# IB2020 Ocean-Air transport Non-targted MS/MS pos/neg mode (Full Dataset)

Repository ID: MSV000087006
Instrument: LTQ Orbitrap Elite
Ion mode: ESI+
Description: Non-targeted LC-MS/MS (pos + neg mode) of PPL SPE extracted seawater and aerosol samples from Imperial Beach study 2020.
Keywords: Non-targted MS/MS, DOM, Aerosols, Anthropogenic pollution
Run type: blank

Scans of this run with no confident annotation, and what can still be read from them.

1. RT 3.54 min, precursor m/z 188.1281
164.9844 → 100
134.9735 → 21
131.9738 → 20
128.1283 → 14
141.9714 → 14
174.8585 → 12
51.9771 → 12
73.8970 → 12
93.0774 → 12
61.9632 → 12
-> Likely inorganic or metal-containing ion. (p = 0.80)

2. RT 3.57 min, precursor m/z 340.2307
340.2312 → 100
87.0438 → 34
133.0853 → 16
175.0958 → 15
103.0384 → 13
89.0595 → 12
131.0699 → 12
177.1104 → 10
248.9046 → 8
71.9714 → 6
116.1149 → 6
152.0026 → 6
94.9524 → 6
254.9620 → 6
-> Ion C15H34NO7+, likely [M+NH4]+ of C15H30O7; structure open. A better scan would help confirm this. (p = 0.76).
Peaks: 87.0438 = C4H7O2+; 89.0595 = C4H9O2+; 103.0384 = C4H7O3+; 131.0699 = C6H11O3+; 133.0853 = C6H13O3+; 175.0958 = C8H15O4+; 177.1104 = C8H17O4+; 340.2312 = C15H34NO7+ precursor

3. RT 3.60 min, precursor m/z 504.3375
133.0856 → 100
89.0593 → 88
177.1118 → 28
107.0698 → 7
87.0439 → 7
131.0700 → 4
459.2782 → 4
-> Tentatively CCOCCOCCOCCOCCOCCOCCOCCOCCOCCOCCO (C22H46O11, [M+NH4]+). Likely class: Organooxygen compounds. (p = 0.64).
Peaks: 87.0439 = C4H7O2+; 89.0593 = C4H9O2+; 107.0698 = C4H11O3+; 131.0700 = C6H11O3+; 133.0856 = C6H13O3+; 177.1118 = C8H17O4+; 459.2782 = C20H43O11+ (loss of C2H7N)
Ranked candidates for C22H46O11 [M+NH4]+: CCOCCOCCOCCOCCOCCOCCOCCOCCOCCOCCO (0.64); OCCOCCOCCOCCOCCCCOCCOCCOCCOCCOCCO (0.03); something else (0.33)

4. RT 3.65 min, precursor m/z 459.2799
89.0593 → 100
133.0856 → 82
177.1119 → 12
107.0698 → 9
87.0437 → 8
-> [M+H]+ of C20H42O11, probably decaethylene glycol, OCCOCCOCCOCCOCCOCCOCCOCCOCCOCCO. Likely class: Organooxygen compounds. (p = 0.72).
Peaks: 87.0437 = C4H7O2+; 89.0593 = C4H9O2+ (*CCOCCO); 107.0698 = C4H11O3+ (*OCCOCCO); 133.0856 = C6H13O3+ (*CCOCCOCCO); 177.1119 = C8H17O4+ (*CCOCCOCCOCCO)
Ranked candidates for C20H42O11 [M+H]+: decaethylene glycol, OCCOCCOCCOCCOCCOCCOCCOCCOCCOCCO (0.72); something else (0.28)

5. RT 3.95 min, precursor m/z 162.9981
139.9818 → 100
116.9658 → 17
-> Likely inorganic or metal-containing ion. (p = 0.80)

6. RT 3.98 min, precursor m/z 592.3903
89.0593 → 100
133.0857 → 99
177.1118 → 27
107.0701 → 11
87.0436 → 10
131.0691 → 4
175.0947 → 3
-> Ion C26H58NO13+, likely [M+NH4]+ of C26H54O13; structure open. Likely class: Organooxygen compounds. (p = 0.76).
Peaks: 87.0436 = C4H7O2+; 89.0593 = C4H9O2+; 107.0701 = C4H11O3+; 133.0857 = C6H13O3+; 177.1118 = C8H17O4+
Ranked candidates for C26H54O13 [M+NH4]+: CCOCCOCCOCCOCCOCCOCCOCCOCCOCCOCCOCCOCCO (0.43); OCCOCCOCCOCCOCCOCCCCOCCOCCOCCOCCOCCOCCO (0.05); something else (0.52)

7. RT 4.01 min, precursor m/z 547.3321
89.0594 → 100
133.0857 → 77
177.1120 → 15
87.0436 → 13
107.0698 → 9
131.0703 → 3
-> [M+H]+ of C24H50O13, probably dodecaethylene glycol, OCCOCCOCCOCCOCCOCCOCCOCCOCCOCCOCCOCCO. Likely class: Organooxygen compounds. (p = 0.84).
Peaks: 87.0436 = C4H7O2+; 89.0594 = C4H9O2+ (*CCOCCO); 107.0698 = C4H11O3+ (*OCCOCCO); 133.0857 = C6H13O3+ (*CCOCCOCCO); 177.1120 = C8H17O4+ (*CCOCCOCCOCCO)
Ranked candidates for C24H50O13 [M+H]+: dodecaethylene glycol, OCCOCCOCCOCCOCCOCCOCCOCCOCCOCCOCCOCCO (0.84); something else (0.16)

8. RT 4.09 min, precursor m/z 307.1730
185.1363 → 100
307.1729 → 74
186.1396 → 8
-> Best ion formula, uncertain: C14H27O7+. This ion alone may not settle the call. Much of the strong signal is not assigned to this ion.

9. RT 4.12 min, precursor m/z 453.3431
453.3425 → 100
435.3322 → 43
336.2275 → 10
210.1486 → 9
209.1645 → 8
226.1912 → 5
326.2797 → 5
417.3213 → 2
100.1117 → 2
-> Tentatively O=C1CCCCC(=O)NCCCCCCNC(=O)CCCCC(=O)NCCCCCCN1 (C24H44N4O4, [M+H]+). (p = 0.64).
Peaks: 209.1645 = C12H21N2O+; 210.1486 = C12H20NO2+; 226.1912 = C12H24N3O+; 326.2797 = C18H36N3O2+; 336.2275 = C18H30N3O3+; 417.3213 = C24H41N4O2+ (loss of 2 H2O); 435.3322 = C24H43N4O3+ (loss of H2O); 453.3425 = C24H45N4O4+ precursor
Ranked candidates for C24H44N4O4 [M+H]+: O=C1CCCCC(=O)NCCCCCCNC(=O)CCCCC(=O)NCCCCCCN1 (0.64); O=C1CCCCCNC(=O)CCCCCNC(=O)CCCCCNC(=O)CCCCCN1 (0.08); something else (0.28)

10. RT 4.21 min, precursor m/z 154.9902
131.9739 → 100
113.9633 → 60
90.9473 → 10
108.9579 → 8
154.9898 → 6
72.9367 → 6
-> Likely inorganic or metal-containing ion. (p = 0.80)

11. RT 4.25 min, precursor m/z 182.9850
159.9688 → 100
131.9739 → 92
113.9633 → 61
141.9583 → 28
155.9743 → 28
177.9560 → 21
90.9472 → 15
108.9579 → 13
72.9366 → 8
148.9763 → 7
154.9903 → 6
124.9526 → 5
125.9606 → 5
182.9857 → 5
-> Likely inorganic or metal-containing ion. (p = 0.80)

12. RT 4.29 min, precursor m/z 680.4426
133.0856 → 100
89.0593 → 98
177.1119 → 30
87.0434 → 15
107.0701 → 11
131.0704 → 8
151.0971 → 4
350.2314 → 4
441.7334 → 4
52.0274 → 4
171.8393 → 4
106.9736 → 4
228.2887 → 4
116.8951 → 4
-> Ion C30H66NO15+, likely [M+NH4]+ of C30H62O15; structure open. Likely class: Organooxygen compounds. (p = 0.86).
Peaks: 87.0434 = C4H7O2+; 89.0593 = C4H9O2+; 107.0701 = C4H11O3+; 131.0704 = C6H11O3+; 133.0856 = C6H13O3+; 151.0971 = C6H15O4+; 177.1119 = C8H17O4+; 350.2314 = C20H32NO4+
Ranked candidates for C30H62O15 [M+NH4]+: CCOCCOCCOCCOCCOCCOCCOCCOCCOCCOCCOCCOCCOCCOCCO (0.43); OCCOCCOCCOCCOCCOCCOCCCCOCCOCCOCCOCCOCCOCCOCCO (0.17); something else (0.40)

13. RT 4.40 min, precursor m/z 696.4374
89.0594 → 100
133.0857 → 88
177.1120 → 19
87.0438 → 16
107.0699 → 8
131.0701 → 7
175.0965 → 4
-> [M+NH4]+ of C30H62O16, probably HO-PEG15-OH, OCCOCCOCCOCCOCCOCCOCCOCCOCCOCCOCCOCCOCCOCCOCCO. Likely class: Organooxygen compounds. (p = 0.89).
Peaks: 87.0438 = C4H7O2+; 89.0594 = C4H9O2+ (*CCOCCO); 107.0699 = C4H11O3+ (*OCCOCCO); 131.0701 = C6H11O3+; 133.0857 = C6H13O3+ (*CCOCCOCCO); 177.1120 = C8H17O4+ (*CCOCCOCCOCCO)
Ranked candidates for C30H62O16 [M+NH4]+: HO-PEG15-OH, OCCOCCOCCOCCOCCOCCOCCOCCOCCOCCOCCOCCOCCOCCOCCO (0.89); something else (0.11)

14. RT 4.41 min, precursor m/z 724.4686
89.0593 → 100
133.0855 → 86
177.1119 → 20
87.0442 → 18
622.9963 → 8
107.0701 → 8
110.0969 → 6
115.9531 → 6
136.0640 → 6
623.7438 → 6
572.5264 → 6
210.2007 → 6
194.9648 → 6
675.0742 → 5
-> Best ion formula, uncertain: C32H70NO16+. (p = 0.59).
Peaks: 87.0442 = C4H7O2+; 89.0593 = C4H9O2+; 107.0701 = C4H11O3+; 133.0855 = C6H13O3+; 177.1119 = C8H17O4+
Ranked candidates for C32H66O16 [M+NH4]+: OCCOCCOCCOCCOCCOCCOCCOCCCCOCCOCCOCCOCCOCCOCCOCCO (in silico) (0.11); CCOCCOCCOCCOCCOCCOCCOCCOCCOCCOCCOCCOCCOCCOCCOCCO (0.04); something else (0.85)

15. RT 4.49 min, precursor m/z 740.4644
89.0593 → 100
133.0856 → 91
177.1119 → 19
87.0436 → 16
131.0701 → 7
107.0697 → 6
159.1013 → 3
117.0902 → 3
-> [M+NH4]+ of C32H66O17, probably HO-PEG16-OH, OCCOCCOCCOCCOCCOCCOCCOCCOCCOCCOCCOCCOCCOCCOCCOCCO. Likely class: Organooxygen compounds. (p = 0.83).
Peaks: 87.0436 = C4H7O2+; 89.0593 = C4H9O2+ (*CCOCCO); 107.0697 = C4H11O3+ (*OCCOCCO); 131.0701 = C6H11O3+; 133.0856 = C6H13O3+ (*CCOCCOCCO); 177.1119 = C8H17O4+ (*CCOCCOCCOCCO)
Ranked candidates for C32H66O17 [M+NH4]+: HO-PEG16-OH, OCCOCCOCCOCCOCCOCCOCCOCCOCCOCCOCCOCCOCCOCCOCCOCCO (0.83); something else (0.17)

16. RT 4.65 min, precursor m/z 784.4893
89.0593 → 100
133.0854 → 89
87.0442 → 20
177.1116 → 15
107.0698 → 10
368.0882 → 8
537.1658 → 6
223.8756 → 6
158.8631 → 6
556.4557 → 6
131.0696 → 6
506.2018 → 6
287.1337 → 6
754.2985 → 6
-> [M+NH4]+ of C34H70O18, probably HO-PEG17-OH, OCCOCCOCCOCCOCCOCCOCCOCCOCCOCCOCCOCCOCCOCCOCCOCCOCCO. Likely class: Organooxygen compounds. (p = 0.85).
Peaks: 87.0442 = C4H7O2+; 89.0593 = C4H9O2+ (*CCOCCO); 107.0698 = C4H11O3+ (*OCCOCCO); 131.0696 = C6H11O3+; 133.0854 = C6H13O3+ (*CCOCCOCCO); 177.1116 = C8H17O4+ (*CCOCCOCCOCCO); 287.1337 = C10H23O9+; 556.4557 = C32H62NO6+
Ranked candidates for C34H70O18 [M+NH4]+: HO-PEG17-OH, OCCOCCOCCOCCOCCOCCOCCOCCOCCOCCOCCOCCOCCOCCOCCOCCOCCO (0.85); something else (0.15)

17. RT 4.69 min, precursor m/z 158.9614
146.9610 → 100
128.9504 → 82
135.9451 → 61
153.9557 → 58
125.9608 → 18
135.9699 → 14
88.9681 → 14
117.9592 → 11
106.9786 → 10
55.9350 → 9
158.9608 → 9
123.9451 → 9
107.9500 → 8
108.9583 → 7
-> Likely inorganic or metal-containing ion. (p = 0.80)

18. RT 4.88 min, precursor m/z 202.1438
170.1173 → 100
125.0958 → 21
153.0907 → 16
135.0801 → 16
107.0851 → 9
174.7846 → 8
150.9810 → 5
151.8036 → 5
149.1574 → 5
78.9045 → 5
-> Ion C10H20NO3+, likely [M+H]+ of C10H19NO3; structure open. (p = 0.90).
Peaks: 107.0851 = C8H11+ (loss of C2H9NO3); 125.0958 = C8H13O+ (loss of C2H7NO2); 135.0801 = C9H11O+ (loss of CH9NO2); 153.0907 = C9H13O2+ (loss of CH7NO); 170.1173 = C9H16NO2+ (loss of CH4O)
Ranked candidates for C10H19NO3 [M+H]+: methyl 9-amino-9-oxononanoate, COC(=O)CCCCCCCC(N)=O (0.21); something else (0.79)

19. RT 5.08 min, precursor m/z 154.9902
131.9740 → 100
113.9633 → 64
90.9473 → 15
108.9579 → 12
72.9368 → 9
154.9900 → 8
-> Likely inorganic or metal-containing ion. (p = 0.80)

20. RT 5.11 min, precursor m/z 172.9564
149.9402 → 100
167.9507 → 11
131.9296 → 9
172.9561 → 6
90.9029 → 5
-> Likely inorganic or metal-containing ion. (p = 0.80)

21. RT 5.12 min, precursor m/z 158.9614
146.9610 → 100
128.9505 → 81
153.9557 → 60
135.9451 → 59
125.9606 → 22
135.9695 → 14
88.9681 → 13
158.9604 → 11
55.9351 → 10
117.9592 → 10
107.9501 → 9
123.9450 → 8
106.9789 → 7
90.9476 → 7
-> Likely inorganic or metal-containing ion. (p = 0.80)

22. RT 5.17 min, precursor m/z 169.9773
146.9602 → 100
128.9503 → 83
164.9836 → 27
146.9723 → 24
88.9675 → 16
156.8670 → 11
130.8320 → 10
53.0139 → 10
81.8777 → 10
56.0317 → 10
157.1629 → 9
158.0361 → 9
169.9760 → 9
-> Likely inorganic or metal-containing ion. (p = 0.80)

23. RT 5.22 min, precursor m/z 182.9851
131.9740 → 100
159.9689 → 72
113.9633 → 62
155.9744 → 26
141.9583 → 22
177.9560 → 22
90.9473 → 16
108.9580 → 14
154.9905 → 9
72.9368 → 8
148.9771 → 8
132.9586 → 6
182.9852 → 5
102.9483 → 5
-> Likely inorganic or metal-containing ion. (p = 0.80)

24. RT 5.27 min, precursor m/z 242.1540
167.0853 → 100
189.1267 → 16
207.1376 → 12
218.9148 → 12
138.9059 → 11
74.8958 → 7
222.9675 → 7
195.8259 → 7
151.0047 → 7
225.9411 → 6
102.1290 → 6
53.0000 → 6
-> Best ion formula, uncertain: C16H20NO+. Likely class: Benzene and substituted derivatives. (p = 0.71).
Peaks: 167.0853 = C13H11+ (loss of C3H9NO); 189.1267 = C13H17O+ (loss of C3H3N)

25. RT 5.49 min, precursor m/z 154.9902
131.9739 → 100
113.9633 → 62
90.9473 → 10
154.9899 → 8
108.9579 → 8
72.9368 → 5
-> Likely inorganic or metal-containing ion. (p = 0.80)

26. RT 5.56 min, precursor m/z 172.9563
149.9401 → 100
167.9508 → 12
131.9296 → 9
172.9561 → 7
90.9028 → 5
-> Likely inorganic or metal-containing ion. (p = 0.80)

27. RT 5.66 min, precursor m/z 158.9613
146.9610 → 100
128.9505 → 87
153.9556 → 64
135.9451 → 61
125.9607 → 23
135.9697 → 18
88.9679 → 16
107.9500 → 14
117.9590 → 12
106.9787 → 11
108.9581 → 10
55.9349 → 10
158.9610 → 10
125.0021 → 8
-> Likely inorganic or metal-containing ion. (p = 0.80)

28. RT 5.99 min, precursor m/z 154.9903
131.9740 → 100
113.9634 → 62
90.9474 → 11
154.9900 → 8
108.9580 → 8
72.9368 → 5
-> Likely inorganic or metal-containing ion. (p = 0.80)

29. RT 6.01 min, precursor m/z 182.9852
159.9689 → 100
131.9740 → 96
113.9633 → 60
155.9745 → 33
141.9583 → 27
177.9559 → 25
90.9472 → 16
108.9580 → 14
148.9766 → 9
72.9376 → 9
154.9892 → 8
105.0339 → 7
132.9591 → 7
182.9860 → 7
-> Likely inorganic or metal-containing ion. (p = 0.80)
